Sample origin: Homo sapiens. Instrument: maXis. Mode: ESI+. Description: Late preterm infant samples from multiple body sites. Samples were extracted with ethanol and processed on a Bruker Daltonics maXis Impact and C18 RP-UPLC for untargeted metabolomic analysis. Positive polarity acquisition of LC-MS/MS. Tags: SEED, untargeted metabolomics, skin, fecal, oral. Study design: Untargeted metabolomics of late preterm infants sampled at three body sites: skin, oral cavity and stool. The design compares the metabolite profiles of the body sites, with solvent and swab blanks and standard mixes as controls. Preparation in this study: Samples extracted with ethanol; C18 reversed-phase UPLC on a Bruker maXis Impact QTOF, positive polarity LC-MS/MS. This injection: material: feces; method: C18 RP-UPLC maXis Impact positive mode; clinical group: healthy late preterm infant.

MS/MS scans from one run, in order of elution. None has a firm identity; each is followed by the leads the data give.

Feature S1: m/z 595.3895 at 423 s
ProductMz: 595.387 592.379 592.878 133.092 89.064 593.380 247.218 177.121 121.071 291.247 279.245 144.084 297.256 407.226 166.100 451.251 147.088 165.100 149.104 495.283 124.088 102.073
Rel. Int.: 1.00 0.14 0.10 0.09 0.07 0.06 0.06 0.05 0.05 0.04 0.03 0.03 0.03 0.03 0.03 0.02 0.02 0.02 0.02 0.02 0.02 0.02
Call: Best ion formula, uncertain: C31H56NaO9+. This scan alone may not settle the call.

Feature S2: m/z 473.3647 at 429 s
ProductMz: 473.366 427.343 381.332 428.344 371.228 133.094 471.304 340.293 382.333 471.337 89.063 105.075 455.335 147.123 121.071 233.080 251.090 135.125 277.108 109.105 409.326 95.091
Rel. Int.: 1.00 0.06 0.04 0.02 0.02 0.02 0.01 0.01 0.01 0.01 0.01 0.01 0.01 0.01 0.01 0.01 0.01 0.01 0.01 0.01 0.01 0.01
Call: Best ion formula, uncertain: C30H49O4+. This scan alone may not settle the call.

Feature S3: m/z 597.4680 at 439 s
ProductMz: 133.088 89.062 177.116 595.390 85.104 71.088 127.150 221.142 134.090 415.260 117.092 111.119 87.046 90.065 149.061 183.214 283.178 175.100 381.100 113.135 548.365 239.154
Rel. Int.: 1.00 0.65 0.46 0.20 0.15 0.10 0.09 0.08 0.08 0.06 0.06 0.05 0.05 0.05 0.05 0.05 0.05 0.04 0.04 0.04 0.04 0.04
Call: Low-mass fragments fit 111.119 C8H15+, 87.046 C4H7O2+. No formula scored well. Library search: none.

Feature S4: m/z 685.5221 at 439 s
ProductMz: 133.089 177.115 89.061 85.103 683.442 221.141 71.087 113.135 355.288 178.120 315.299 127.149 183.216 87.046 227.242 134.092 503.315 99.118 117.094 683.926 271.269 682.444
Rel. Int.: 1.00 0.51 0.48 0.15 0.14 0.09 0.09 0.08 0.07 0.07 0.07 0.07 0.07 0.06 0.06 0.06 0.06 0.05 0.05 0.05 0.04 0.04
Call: Low-mass fragments fit 127.149 C9H19+, 99.118 C7H15+, 89.061 C4H9O2+, 87.046 C4H7O2+, 71.087 C5H11+. Commonly read as 89.061 (polyethylene glycol unit), though other structures fit. No formula scored well. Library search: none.

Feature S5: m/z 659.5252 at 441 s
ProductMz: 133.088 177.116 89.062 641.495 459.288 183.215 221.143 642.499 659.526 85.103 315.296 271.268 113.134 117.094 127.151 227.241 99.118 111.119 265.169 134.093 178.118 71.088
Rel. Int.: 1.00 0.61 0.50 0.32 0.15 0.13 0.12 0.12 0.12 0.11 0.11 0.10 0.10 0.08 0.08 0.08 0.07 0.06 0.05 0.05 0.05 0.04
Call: Low-mass fragments fit 113.134 C8H17+, 111.119 C8H15+, 99.118 C7H15+, 89.062 C4H9O2+. Commonly read as 89.062 (polyethylene glycol unit), though other structures fit. No formula scored well. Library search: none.

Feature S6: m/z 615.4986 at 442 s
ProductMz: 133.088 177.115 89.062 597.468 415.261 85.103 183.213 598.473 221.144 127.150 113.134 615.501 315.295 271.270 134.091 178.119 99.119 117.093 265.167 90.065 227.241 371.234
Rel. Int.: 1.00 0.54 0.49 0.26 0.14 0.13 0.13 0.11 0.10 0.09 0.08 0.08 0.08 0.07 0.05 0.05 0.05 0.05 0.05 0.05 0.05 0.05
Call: Best ion formula, uncertain: C37H68NaO5+. The call may need more than this one scan. Much of the strong signal is not assigned to this ion.

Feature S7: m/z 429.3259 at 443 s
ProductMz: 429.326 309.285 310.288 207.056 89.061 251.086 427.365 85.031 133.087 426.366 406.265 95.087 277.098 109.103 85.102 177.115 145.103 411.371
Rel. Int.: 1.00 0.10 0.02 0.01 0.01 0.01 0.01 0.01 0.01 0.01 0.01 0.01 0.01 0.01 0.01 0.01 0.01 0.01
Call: Low-mass fragments fit 109.103 C8H13+, 95.087 C7H11+, 89.061 C4H9O2+, 85.102 C6H13+. No formula scored well. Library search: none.

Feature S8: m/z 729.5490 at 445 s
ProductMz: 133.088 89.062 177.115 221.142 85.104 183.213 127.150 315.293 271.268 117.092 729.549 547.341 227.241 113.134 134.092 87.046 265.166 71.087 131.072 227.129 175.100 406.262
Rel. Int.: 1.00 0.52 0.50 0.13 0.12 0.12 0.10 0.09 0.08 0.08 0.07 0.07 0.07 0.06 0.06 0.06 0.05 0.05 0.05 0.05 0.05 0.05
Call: Low-mass fragments fit 113.134 C8H17+, 89.062 C4H9O2+, 87.046 C4H7O2+, 71.087 C5H11+. Commonly read as 89.062 (polyethylene glycol unit), though other structures fit. No formula scored well. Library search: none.

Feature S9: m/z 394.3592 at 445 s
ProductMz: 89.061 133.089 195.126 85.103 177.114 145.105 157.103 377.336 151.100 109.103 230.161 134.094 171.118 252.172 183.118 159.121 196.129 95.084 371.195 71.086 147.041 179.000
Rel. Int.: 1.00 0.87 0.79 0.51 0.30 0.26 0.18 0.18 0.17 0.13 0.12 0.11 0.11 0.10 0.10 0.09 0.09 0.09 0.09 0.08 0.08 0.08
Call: Losses from the precursor: NH3 to 377.336. Low-mass fragments fit 89.061 C4H9O2+, 85.103 C6H13+, 71.086 C5H11+. Commonly read as 89.061 (polyethylene glycol unit), though other structures fit. No formula scored well. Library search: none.

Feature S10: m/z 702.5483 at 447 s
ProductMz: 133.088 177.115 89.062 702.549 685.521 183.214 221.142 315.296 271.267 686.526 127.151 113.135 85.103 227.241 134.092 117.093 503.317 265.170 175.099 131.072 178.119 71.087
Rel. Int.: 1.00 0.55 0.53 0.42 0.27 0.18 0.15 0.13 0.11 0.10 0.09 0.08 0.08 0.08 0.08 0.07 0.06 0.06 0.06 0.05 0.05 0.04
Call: Losses from the precursor: NH3 to 685.521. Low-mass fragments fit 117.093 C6H13O2+, 89.062 C4H9O2+, 85.103 C6H13+. Commonly read as 89.062 (polyethylene glycol unit), though other structures fit. No formula scored well. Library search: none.

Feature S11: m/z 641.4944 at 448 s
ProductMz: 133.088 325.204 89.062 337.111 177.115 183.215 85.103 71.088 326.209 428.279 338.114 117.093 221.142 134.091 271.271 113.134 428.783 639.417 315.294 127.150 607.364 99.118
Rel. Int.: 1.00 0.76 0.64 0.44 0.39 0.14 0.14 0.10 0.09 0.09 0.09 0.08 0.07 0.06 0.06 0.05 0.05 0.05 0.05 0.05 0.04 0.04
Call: Low-mass fragments fit 113.134 C8H17+, 89.062 C4H9O2+, 85.103 C6H13+. Commonly read as 89.062 (polyethylene glycol unit), though other structures fit. No formula scored well. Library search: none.

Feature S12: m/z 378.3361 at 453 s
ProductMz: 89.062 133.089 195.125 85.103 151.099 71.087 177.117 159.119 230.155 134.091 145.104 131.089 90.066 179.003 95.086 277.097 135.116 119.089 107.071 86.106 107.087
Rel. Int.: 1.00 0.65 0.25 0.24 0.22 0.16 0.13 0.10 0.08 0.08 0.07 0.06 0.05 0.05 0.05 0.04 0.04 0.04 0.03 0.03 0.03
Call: Low-mass fragments fit 85.103 C6H13+, 71.087 C5H11+. No formula scored well. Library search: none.

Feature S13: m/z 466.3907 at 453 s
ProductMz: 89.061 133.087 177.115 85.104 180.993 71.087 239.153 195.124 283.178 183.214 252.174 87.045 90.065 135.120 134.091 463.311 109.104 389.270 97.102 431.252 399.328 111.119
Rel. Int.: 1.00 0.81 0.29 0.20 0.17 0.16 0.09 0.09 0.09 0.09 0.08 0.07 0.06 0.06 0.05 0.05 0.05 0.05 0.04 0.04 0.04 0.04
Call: Best ion formula, uncertain: C28H52NO4+. The call may need more than this one scan. (p = 0.60).
Fragment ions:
  71.087 = C5H11+
  87.045 = C4H7O2+
  97.102 = C7H13+
  252.174 = C18H22N+
  399.328 = C27H43O2+ (loss of CH9NO2)

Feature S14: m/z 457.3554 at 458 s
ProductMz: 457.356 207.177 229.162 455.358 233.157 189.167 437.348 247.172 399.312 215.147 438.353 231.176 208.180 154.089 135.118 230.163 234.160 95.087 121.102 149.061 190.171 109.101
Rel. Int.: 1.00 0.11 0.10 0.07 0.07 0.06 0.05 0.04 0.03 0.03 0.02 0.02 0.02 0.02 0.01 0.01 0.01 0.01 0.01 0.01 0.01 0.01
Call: Best ion formula, uncertain: C24H50NaO6+. This ion alone may not settle the call.

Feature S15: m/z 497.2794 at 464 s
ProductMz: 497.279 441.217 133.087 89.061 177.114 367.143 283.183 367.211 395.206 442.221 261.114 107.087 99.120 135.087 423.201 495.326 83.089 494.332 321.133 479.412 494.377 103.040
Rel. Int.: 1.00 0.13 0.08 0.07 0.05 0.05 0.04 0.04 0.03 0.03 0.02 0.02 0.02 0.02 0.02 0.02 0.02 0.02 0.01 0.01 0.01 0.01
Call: Losses from the precursor: C4H8 to 441.217. Low-mass fragments fit 107.087 C8H11+, 89.061 C4H9O2+. Commonly read as 89.061 (polyethylene glycol unit), though other structures fit. No formula scored well. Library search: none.
